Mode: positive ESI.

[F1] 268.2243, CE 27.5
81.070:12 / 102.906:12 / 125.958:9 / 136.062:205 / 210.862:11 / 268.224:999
Not annotated.

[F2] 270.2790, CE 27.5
57.070:102 <C4H9+> / 67.055:5 <C5H7+> / 69.070:8 <C5H9+> / 71.086:40 <C5H11+> / 72.044:70 <C3H6NO+> / 83.085:7 <C6H11+> / 102.091:36 <C5H12NO+> / 116.107:65 <C6H14NO+> / 130.122:23 <C7H16NO+> / 270.279:999 <precursor>
Tentatively N,N-dimethylpentadecanamide, CCCCCCCCCCCCCCC(=O)N(C)C or a related isomer (C17H35NO, [M+H]+). Class: Fatty Acyls.
Chance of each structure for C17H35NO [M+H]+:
N,N-dimethylpentadecanamide, CCCCCCCCCCCCCCC(=O)N(C)C 57%
not listed 43%

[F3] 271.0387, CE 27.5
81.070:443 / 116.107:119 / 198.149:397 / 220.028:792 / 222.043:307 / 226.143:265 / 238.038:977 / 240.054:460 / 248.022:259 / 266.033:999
Fragments with one fitting formula: 81.070 C6H9+.

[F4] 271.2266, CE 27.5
55.055:803 <C4H7+> / 56.965:358 / 67.054:619 <C5H7+> / 69.070:999 <C5H9+> / 81.070:853 <C6H9+> / 83.085:504 <C6H11+> / 93.070:313 <C7H9+> / 95.085:715 <C7H11+> / 97.101:275 <C7H13+> / 109.101:414 <C8H13+>
The ion is C16H31O3+.

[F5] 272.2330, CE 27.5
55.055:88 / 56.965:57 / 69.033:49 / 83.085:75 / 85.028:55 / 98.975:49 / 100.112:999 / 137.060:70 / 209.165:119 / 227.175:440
Neutral losses: C2H7N to 227.175. Fragments with one fitting formula: 100.112 C6H14N+, 85.028 C4H5O2+, 83.085 C6H11+, 55.055 C4H7+. Ranked ion formulas (unconfirmed): C14H30N3O2+ (score 0.41, explains 70%).

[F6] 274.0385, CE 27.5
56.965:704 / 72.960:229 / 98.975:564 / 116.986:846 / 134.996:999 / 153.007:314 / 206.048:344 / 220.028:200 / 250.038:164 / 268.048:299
Not annotated.

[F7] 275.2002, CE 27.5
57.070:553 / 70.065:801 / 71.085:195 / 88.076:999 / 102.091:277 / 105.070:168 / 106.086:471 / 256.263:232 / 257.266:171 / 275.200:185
Fragments with one fitting formula: 105.070 C8H9+, 71.085 C5H11+, 70.065 C4H8N+, 57.070 C4H9+.

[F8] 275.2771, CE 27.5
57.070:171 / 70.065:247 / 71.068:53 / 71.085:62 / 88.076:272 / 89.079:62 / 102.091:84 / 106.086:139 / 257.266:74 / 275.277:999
Neutral losses: H2O to 257.266. Fragments with one fitting formula: 71.085 C5H11+, 70.065 C4H8N+, 57.070 C4H9+.

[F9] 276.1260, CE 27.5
56.050:321 <C3H6N+> / 58.995:359 <C2H3S+> / 67.054:333 <C5H7+> / 86.006:379 <C3H4NS+> / 86.990:273 <C3H3OS+> / 93.070:437 <C7H9+> / 97.010:318 <C5H5S+> / 154.123:371 <C9H16NO+> / 212.110:425 <C11H18NOS+ (CH2O2 + H2O lost)> / 276.126:999 <precursor>
[M+H]+ of C12H21NO4S; best candidate, uncertain: 2-(7-carboxyheptyl)-1,3-thiazolidine-4-carboxylic acid, O=C(O)CCCCCCCC1NC(C(=O)O)CS1.
Chance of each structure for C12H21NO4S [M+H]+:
2-(7-carboxyheptyl)-1,3-thiazolidine-4-carboxylic acid, O=C(O)CCCCCCCC1NC(C(=O)O)CS1 63%
not listed 37%

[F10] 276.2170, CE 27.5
71.086:999 <C5H11+> / 79.054:724 <C6H7+> / 81.070:535 <C6H9+> / 93.070:876 <C7H9+> / 99.080:659 <C6H11O+> / 107.085:550 <C8H11+> / 121.101:499 <C9H13+> / 136.062:929 / 139.112:503 <C9H15O+> / 223.169:994 <C14H23O2+ (2 H2O + NH3 lost)>
Best ion formula, uncertain: C14H30NO4+.

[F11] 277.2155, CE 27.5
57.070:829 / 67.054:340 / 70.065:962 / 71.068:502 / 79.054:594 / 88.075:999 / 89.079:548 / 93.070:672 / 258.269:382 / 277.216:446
Fragments with one fitting formula: 93.070 C7H9+, 79.054 C6H7+, 70.065 C4H8N+, 67.054 C5H7+, 57.070 C4H9+.

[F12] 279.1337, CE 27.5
57.070:97 <C4H9+> / 70.065:240 <C4H8N+> / 91.054:193 <C7H7+> / 98.975:88 / 116.070:349 <C5H10NO2+> / 116.986:94 / 119.049:126 <C8H7O+> / 121.028:82 <C7H5O2+> / 136.076:464 <C8H10NO+> / 149.023:999 <C8H5O3+>
C14H19N2O4+; most likely C14H18N2O4 as [M+H]+. No structure assigned.
Chance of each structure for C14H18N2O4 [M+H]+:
tyrosyl-proline, NC(Cc1ccc(O)cc1)C(=O)N1CCCC1C(=O)O 26%
not listed 74%

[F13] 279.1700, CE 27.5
72.044:112 <C3H6NO+> / 78.037:111 / 86.096:118 <C5H12N+> / 102.037:141 / 117.033:311 <C8H5O+> / 145.028:999 <C9H5O2+> / 149.060:129 <C9H9O2+> / 149.074:227 / 177.054:989 <C10H9O3+> / 279.170:169 <precursor>
[M+H]+ of C15H22N2O3; best candidate, uncertain: Feruloylcadaverine, COc1cc(C=CC(=O)NCCCCCN)ccc1O. Class: Cinnamic acids and derivatives.
Chance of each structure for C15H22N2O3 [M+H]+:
Feruloylcadaverine, COc1cc(C=CC(=O)NCCCCCN)ccc1O 54%
not listed 46%

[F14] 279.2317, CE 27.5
57.070:209 <C4H9+> / 67.054:961 <C5H7+> / 71.085:255 <C5H11+> / 81.070:999 <C6H9+> / 91.054:175 <C7H7+> / 93.070:229 <C7H9+> / 95.085:612 <C7H11+> / 109.101:213 <C8H13+> / 149.023:762 / 279.232:444 <precursor>
A weak lead: FA 18:2;O, C18H32O3, [M+H-H2O]+.

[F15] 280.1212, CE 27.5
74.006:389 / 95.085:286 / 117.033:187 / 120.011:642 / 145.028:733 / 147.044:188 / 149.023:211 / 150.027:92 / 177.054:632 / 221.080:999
Fragments with one fitting formula: 95.085 C7H11+.

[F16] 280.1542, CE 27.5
74.006:144 / 95.085:140 <C7H11+> / 117.033:203 <C8H5O+> / 120.011:328 / 145.028:723 <C9H5O2+> / 146.032:111 / 149.023:226 <C8H5O3+> / 177.054:598 <C10H9O3+ feruloyl acylium> / 178.058:128 / 221.080:999 <C12H13O4+ (piece *CCOC(=O)C=Cc1ccc(O)c(OC)c1)>
[M]+ of C15H22NO4, probably Feruloylcholine, COc1cc(C=CC(=O)OCC[N+](C)(C)C)ccc1O. Class: Cinnamic acids and derivatives.
Chance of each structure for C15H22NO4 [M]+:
Feruloylcholine, COc1cc(C=CC(=O)OCC[N+](C)(C)C)ccc1O 73%
COc1ccc(C=CC(=O)OCC[N+](C)(C)C)cc1O 5%
not listed 22%

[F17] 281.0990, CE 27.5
55.055:94 <C4H7+> / 68.997:155 <C3HO2+> / 69.070:80 <C5H9+> / 72.081:346 <C4H10N+> / 120.081:147 / 125.060:157 / 136.062:999 <C5H6N5+> / 151.039:127 / 162.041:478 <C6H4N5O+> / 193.049:137
[M+H]+ of C10H12N6O4; best candidate, uncertain: 3-hydroxy-2-(7H-purin-6-ylcarbamoylamino)butanoic acid, CC(O)C(NC(=O)Nc1ncnc2nc[nH]c12)C(=O)O.
Chance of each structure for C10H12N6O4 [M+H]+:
3-hydroxy-2-(7H-purin-6-ylcarbamoylamino)butanoic acid, CC(O)C(NC(=O)Nc1ncnc2nc[nH]c12)C(=O)O 66%
not listed 34%

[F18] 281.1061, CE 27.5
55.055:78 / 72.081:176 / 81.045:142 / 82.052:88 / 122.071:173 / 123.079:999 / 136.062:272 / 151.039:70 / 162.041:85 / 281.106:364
Fragments with one fitting formula: 122.071 C6H8N3+, 81.045 C4H5N2+, 72.081 C4H10N+, 55.055 C4H7+.

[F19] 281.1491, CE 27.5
58.065:208 <C3H8N+> / 59.073:119 / 60.081:287 <C3H10N+> / 107.049:162 <C7H7O+> / 133.065:149 <C9H9O+> / 134.060:642 <C8H8NO+> / 148.076:92 <C9H10NO+> / 176.071:92 <C10H10NO2+> / 235.144:394 <C13H19N2O2+ (CH2O2 lost)> / 281.149:999 <precursor>
[M]+ of C14H21N2O4; best candidate, uncertain: C[N+](C)(C)CC(=O)NC(Cc1ccc(O)cc1)C(=O)O.
Chance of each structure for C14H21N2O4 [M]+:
C[N+](C)(C)CC(=O)NC(Cc1ccc(O)cc1)C(=O)O 61%
not listed 39%

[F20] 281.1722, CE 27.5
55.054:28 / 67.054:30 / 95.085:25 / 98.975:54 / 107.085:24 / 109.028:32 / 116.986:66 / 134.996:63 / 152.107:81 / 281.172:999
Fragments with one fitting formula: 95.085 C7H11+, 67.054 C5H7+, 55.054 C4H7+.

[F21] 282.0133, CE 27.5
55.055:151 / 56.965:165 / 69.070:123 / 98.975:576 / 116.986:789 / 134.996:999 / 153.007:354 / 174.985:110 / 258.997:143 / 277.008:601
Probably not a sample metabolite as such: calcium adduct ion, CaC6H12NO9+.

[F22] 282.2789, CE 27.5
55.055:50 <C4H7+> / 57.070:72 <C4H9+> / 69.070:42 <C5H9+> / 71.086:32 <C5H11+> / 72.044:147 <C3H6NO+> / 72.081:420 <C4H10N+> / 81.070:22 <C6H9+> / 128.107:37 <C7H14NO+> / 142.123:46 <C8H16NO+> / 282.279:999 <precursor>
C18H36NO+; most likely C18H35NO as [M+H]+. No structure assigned.

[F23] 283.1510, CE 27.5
86.096:15 / 110.035:40 <C4H4N3O+> / 128.045:35 / 135.030:32 / 136.062:32 / 150.077:11 / 152.056:999 <C5H6N5O+> / 153.040:153 <C5H5N4O2+>
Best ion formula, uncertain: C11H19N6O3+.
Chance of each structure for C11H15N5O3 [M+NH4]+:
Lobucavir, Nc1nc2c(ncn2C2CC(CO)C2CO)c(=O)[nH]1 18%
not listed 82%

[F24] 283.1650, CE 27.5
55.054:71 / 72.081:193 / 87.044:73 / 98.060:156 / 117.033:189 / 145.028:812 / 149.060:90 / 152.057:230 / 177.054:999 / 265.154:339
Neutral losses: H2O to 265.154. Ranked ion formulas (unconfirmed): C14H23N2O4+ (score 0.91, explains 80%). If right, neutral C14H22N2O4, [M+H]+. Under C14H23N2O4+: fragments: 265.154 C14H21N2O3+, 149.060 C9H9O2+, 145.028 C9H5O2+, 117.033 C8H5O+, 98.060 C5H8NO+, 87.044 C4H7O2+, 72.081 C4H10N+, 55.054 C4H7+.

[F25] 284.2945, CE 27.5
57.070:155 <C4H9+> / 60.045:21 <C2H6NO+> / 60.081:17 <C3H10N+> / 71.085:56 <C5H11+> / 72.044:39 <C3H6NO+> / 102.091:56 <C5H12NO+> / 116.107:88 <C6H14NO+> / 130.123:45 <C7H16NO+> / 144.138:10 <C8H18NO+> / 284.294:999 <precursor>
Tentatively N,N-dimethylhexadecanamide, CCCCCCCCCCCCCCCC(=O)N(C)C or a related isomer (C18H37NO, [M+H]+). Class: Fatty Acyls.
Chance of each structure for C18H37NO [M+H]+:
N,N-dimethylhexadecanamide, CCCCCCCCCCCCCCCC(=O)N(C)C 60%
not listed 40%

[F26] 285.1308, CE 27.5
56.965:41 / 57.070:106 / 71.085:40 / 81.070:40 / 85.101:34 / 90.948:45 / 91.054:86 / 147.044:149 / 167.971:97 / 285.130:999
Fragments with one fitting formula: 91.054 C7H7+, 85.101 C6H13+, 81.070 C6H9+, 71.085 C5H11+, 57.070 C4H9+.

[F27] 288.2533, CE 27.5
56.050:173 <C3H6N+> / 57.070:214 <C4H9+> / 71.085:76 <C5H11+> / 74.060:383 <C3H8NO+> / 88.076:999 <C4H10NO+> / 102.055:40 <C4H8NO2+> / 120.065:66 <C4H10NO3+> / 242.247:312 <C15H32NO+ (CH2O2 lost)> / 270.242:35 / 288.253:825 <precursor>
C16H34NO3+; most likely C16H33NO3 as [M+H]+. No structure assigned. Class: Carboxylic acids and derivatives.
Chance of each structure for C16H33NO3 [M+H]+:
2-[dodecyl(2-hydroxyethyl)amino]acetic acid, CCCCCCCCCCCCN(CCO)CC(=O)O 25%
not listed 75%

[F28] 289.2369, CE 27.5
55.055:908 <C4H7+> / 67.054:681 <C5H7+> / 69.070:999 <C5H9+> / 81.070:872 <C6H9+> / 83.085:555 <C6H11+> / 93.070:388 <C7H9+> / 95.085:862 <C7H11+> / 97.101:430 <C7H13+> / 109.101:334 <C8H13+> / 121.101:319 <C9H13+>
C16H33O4+; most likely C16H32O4 as [M+H]+. No structure assigned. Class: Fatty Acyls.
Chance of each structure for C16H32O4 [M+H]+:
10,16-dihydroxyhexadecanoic acid, O=C(O)CCCCCCCCC(O)CCCCCCO 13%
9,16-dihydroxy-palmitic acid, O=C(O)CCCCCCCC(O)CCCCCCCO 5%
11,16-dihydroxyhexadecanoic acid, O=C(O)CCCCCCCCCC(O)CCCCCO 3%
not listed 79%

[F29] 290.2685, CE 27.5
57.070:188 <C4H9+> / 58.065:48 <C3H8N+> / 70.065:400 <C4H8N+> / 71.085:41 <C5H11+> / 88.076:460 <C4H10NO+> / 102.091:307 <C5H12NO+> / 184.206:15 / 228.232:725 <C14H30NO+ (C2H6O2 lost)> / 272.258:51 <C16H34NO2+ (H2O lost)> / 290.268:999 <precursor>
Tentatively 2-[decyl-[2-(2-hydroxyethoxy)ethyl]amino]ethanol, CCCCCCCCCCN(CCO)CCOCCO or a related isomer (C16H35NO3, [M+H]+). Class: Organonitrogen compounds.
Chance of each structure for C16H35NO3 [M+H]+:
2-[decyl-[2-(2-hydroxyethoxy)ethyl]amino]ethanol, CCCCCCCCCCN(CCO)CCOCCO 69%
not listed 31%

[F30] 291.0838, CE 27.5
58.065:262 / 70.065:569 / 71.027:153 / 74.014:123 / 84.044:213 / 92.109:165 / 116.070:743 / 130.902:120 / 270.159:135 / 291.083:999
Fragments with one fitting formula: 116.070 C5H10NO2+, 84.044 C4H6NO+, 70.065 C4H8N+, 58.065 C3H8N+.

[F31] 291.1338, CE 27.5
55.055:77 <C4H7+> / 67.054:42 <C5H7+> / 72.081:391 <C4H10N+> / 81.070:41 <C6H9+> / 100.112:55 <C6H14N+> / 128.049:37 / 146.060:999 <C9H8NO+> / 174.054:65 <C10H8NO2+> / 245.128:179 <C14H17N2O2+ (CH2O2 lost)> / 262.086:33
[M+H]+ of C15H18N2O4; best candidate, uncertain: CC(C)C(NC(=O)CC1C(=O)Nc2ccccc21)C(=O)O. Class: Carboxylic acids and derivatives.
Chance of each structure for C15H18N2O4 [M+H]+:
CC(C)C(NC(=O)CC1C(=O)Nc2ccccc21)C(=O)O 67%
not listed 33%

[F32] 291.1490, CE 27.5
91.054:27 / 95.049:30 / 103.054:524 <C8H7+> / 109.065:23 / 117.070:35 / 131.049:999 <C9H7O+> / 135.080:27 / 144.081:492 <C10H10N+> / 274.122:30 / 291.149:37 <precursor>
[M+H]+ of C19H18N2O; best candidate, uncertain: N-[2-(1H-indol-3-yl)ethyl]-3-phenylprop-2-enamide, O=C(C=Cc1ccccc1)NCCc1c[nH]c2ccccc12.
Chance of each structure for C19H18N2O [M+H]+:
N-[2-(1H-indol-3-yl)ethyl]-3-phenylprop-2-enamide, O=C(C=Cc1ccccc1)NCCc1c[nH]c2ccccc12 60%
not listed 40%

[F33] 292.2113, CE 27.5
67.054:266 <C5H7+> / 69.070:307 <C5H9+> / 71.049:999 <C4H7O+> / 81.070:226 <C6H9+> / 87.044:558 <C4H7O2+> / 95.085:304 <C7H11+> / 99.044:994 <C5H7O2+> / 117.054:359 <C5H9O3+> / 123.080:237 <C8H11O+> / 239.163:334 <C14H23O3+ (2 H2O + NH3 lost)>
A weak lead: FA 14:1;O3, C14H26O5, [M+NH4]+.

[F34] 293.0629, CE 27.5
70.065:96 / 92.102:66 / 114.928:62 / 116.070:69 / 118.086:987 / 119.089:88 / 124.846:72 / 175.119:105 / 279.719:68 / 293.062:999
Fragments with one fitting formula: 118.086 C5H12NO2+, 116.070 C5H10NO2+, 70.065 C4H8N+.

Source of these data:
Species named by the depositors: Zea mays
Instrument: Q Exactive
Data set: Reference metabolome of Zea mays, several tissues, redundant spectra removed
